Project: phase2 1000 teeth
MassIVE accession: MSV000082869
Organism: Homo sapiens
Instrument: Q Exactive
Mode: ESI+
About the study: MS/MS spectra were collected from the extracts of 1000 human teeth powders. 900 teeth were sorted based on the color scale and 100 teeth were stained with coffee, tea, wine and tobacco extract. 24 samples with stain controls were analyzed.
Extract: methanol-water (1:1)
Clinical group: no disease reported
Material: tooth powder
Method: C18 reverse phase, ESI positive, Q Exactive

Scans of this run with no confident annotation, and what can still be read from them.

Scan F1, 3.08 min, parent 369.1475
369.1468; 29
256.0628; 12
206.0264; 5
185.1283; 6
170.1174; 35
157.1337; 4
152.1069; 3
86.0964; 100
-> Candidate ion formulas, none certain: C17H25N2O5S+ (score 0.46, explains 91%). Low-mass fragments fit 86.0964 C5H12N+.

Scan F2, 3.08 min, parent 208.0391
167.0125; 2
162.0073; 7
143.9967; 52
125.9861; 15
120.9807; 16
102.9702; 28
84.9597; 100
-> Reads as calcium adduct ion (CaC7H10N3O2+).

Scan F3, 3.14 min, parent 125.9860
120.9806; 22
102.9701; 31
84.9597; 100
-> Reads as calcium adduct ion (CaC3H4NO2+).

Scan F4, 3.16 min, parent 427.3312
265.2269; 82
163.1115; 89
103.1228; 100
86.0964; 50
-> Likely formula C27H42N2O2 ([M+H]+, ion C27H43N2O2+). Class: Benzene and substituted derivatives.
Peak assignments: 86.0964 C5H12N+ | 103.1228 C5H15N2+ | 163.1115 C11H15O+ | 265.2269 C16H29N2O+

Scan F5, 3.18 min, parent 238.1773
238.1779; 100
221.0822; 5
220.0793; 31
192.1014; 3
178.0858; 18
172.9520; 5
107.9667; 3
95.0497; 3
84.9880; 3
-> The ion is C12H25NNaO2+. Another ion of the same compound would help confirm this.

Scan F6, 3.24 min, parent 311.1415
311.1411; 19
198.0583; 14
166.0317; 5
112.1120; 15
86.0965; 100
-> Candidate ion formulas, none certain: C15H23N2O3S+ (score 0.84, explains 88%). The first would be C15H22N2O3S as [M+H]+. Assuming C15H23N2O3S+: fragment formulas: 198.0583 C9H12NO2S+, 166.0317 C8H8NOS+, 112.1120 C7H14N+, 86.0965 C5H12N+.

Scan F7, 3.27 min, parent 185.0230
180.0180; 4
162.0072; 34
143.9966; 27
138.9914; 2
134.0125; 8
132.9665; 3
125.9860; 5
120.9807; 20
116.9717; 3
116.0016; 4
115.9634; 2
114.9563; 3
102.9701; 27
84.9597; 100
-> Reads as calcium adduct ion (CaC5H9N2O3+).

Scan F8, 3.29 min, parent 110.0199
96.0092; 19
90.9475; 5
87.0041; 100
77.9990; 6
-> Reads as magnesium adduct ion (MgC2H4N3O+).
